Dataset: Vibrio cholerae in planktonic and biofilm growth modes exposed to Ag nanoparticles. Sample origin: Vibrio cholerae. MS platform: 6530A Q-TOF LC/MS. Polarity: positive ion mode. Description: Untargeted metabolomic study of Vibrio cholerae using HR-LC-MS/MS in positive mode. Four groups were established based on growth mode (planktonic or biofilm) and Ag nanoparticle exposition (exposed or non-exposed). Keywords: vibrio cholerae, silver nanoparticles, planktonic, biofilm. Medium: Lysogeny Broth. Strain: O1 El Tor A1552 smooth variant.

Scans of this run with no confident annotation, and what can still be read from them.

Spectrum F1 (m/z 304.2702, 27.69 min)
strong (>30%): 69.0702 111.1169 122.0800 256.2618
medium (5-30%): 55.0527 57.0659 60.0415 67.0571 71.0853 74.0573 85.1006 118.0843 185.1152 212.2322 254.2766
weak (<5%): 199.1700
Fragments with one fitting formula: 111.1169 C8H15+, 85.1006 C6H13+, 71.0853 C5H11+, 69.0702 C5H9+.

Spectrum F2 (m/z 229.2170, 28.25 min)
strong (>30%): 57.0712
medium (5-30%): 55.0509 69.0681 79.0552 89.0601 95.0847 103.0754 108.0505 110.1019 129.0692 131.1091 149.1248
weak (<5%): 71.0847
Ion formula probably C14H29O2+. This spectrum alone may not be enough to confirm it.

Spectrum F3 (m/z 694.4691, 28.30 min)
strong (>30%): 119.0851 [C9H11+] 135.0796 [C9H11O+]
medium (5-30%): 61.0302 107.0854 [C8H11+] 129.0515
weak (<5%): 69.0374 79.0577 85.0389 91.0601 111.0398 116.0601 133.0654 147.0635 197.0753 280.2513
Ion formula probably C42H64NO7+.

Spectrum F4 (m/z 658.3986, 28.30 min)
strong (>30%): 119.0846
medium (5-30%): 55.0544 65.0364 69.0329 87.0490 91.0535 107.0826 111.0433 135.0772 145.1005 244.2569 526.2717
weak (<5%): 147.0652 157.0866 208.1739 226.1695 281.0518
Fragments with one fitting formula: 145.1005 C11H13+, 119.0846 C9H11+, 91.0535 C7H7+, 55.0544 C4H7+. Often a marker: 91.0535 (benzyl or tropylium); isomers are possible.

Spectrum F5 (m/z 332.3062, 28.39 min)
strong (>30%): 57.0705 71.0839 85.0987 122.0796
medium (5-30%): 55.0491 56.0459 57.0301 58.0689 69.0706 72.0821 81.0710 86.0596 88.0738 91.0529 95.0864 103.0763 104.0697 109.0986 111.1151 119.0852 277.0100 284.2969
Fragments with one fitting formula: 122.0796 C4H12NO3+, 119.0852 C9H11+, 104.0697 C4H10NO2+, 95.0864 C7H11+, 86.0596 C4H8NO+, 69.0706 C5H9+, 57.0705 C4H9+.

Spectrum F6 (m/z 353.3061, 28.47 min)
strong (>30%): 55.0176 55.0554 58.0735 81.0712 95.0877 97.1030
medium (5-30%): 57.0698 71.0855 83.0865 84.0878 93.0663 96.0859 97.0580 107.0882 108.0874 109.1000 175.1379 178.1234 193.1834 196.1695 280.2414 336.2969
Ion formula probably C22H41O3+. Some main peaks are unassigned, so the spectrum may be mixed.

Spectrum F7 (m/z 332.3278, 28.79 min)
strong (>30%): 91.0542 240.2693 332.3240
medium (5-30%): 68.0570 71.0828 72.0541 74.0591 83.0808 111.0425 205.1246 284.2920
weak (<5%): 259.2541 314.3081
Fragments with one fitting formula: 91.0542 C7H7+, 74.0591 C3H8NO+. Often a marker: 91.0542 (benzyl or tropylium); isomers are possible.

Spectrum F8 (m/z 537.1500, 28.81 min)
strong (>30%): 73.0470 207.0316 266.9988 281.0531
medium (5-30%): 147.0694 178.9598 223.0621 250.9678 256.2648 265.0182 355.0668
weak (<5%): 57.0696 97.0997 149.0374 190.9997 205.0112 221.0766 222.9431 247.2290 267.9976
Likely siloxane background ion.

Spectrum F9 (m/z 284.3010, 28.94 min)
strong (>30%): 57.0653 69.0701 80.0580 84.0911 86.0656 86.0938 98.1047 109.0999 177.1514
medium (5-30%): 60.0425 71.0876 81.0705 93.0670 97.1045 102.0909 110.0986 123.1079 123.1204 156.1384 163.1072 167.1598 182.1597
Fragments with one fitting formula: 81.0705 C6H9+, 69.0701 C5H9+.

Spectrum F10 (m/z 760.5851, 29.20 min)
strong (>30%): 184.0742 [C12H10NO+]
medium (5-30%): 86.0990 311.2593
weak (<5%): 184.7254
Ion C42H83NO8P+, likely [M+H]+ of C42H82NO8P; structure open.

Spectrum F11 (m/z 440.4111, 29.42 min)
strong (>30%): 62.0601 [C2H8NO+] 102.0914 [C5H12NO+] 283.2652 340.3195 [C21H42NO2+]
medium (5-30%): 57.0687 [C4H9+] 71.0829 81.0725 85.0649 [C5H9O+] 284.2701 300.2873 [C18H38NO2+] 440.4075 [C27H54NO3+ precursor]
weak (<5%): 58.0703 69.0706 95.0807 97.1001 [C7H13+] 99.1091 128.1012 184.1681 [C11H22NO+] 282.2999 283.7065
Ion C27H54NO3+, likely [M+H]+ of C27H53NO3; structure open.
Possible structures for C27H53NO3 [M+H]+ (probability): CCCCCCCCCCCCCCCC(=O)OCCN1C(C)(C)CC(O)CC1(C)C (in silico): 20%; none of these: 80%

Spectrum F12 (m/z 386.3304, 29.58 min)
strong (>30%): 67.0555 69.0702 [C5H9+] 81.0694 [C6H9+] 83.0837 93.0710 95.0859 [C7H11+] 109.1019 [C8H13+]
medium (5-30%): 55.0533 [C4H7+] 57.0711 59.0352 72.0469 79.0524 86.0590 91.0523 97.0648 [C6H9O+] 107.0818 121.0981 128.1015 131.0830 145.0958 151.1145 228.1989
Ion formula probably C22H44NO4+. A better scan would help confirm this.

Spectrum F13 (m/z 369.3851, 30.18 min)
strong (>30%): 324.3236 [C21H42NO+ loss of C2H7N]
medium (5-30%): 71.0851 [C5H11+] 99.1186 267.2747
weak (<5%): 111.0874 121.1123 325.6606
Ion C23H49N2O+, likely [M+H]+ of C23H48N2O; structure open.
Possible structures for C23H48N2O [M+H]+ (probability): Stearamidopropyl dimethylamine, CCCCCCCCCCCCCCCCCC(=O)NCCCN(C)C: 47%; N-[3-(dimethylamino)propyl]-16-methylheptadecanamide, CC(C)CCCCCCCCCCCCCCC(=O)NCCCN(C)C: 14%; N-[1-(dimethylamino)propan-2-yl]octadecanamide, CCCCCCCCCCCCCCCCCC(=O)NC(C)CN(C)C: 6%; none of these: 33%

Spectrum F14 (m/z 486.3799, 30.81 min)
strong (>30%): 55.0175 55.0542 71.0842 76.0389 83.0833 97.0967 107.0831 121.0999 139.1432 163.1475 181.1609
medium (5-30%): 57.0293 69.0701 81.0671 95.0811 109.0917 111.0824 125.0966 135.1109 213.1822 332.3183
Fragments with one fitting formula: 163.1475 C12H19+, 125.0966 C8H13O+, 76.0389 C2H6NO2+, 71.0842 C5H11+, 69.0701 C5H9+, 55.0542 C4H7+, 55.0175 C3H3O+.

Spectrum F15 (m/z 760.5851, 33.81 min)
strong (>30%): 184.0755 [C12H10NO+]
medium (5-30%): 60.0838 67.0562 86.0953 [C5H12N+] 92.0272
weak (<5%): 145.1030 245.1269 335.9969
Probably PC 34:1, C42H82NO8P, as [M+H]+.
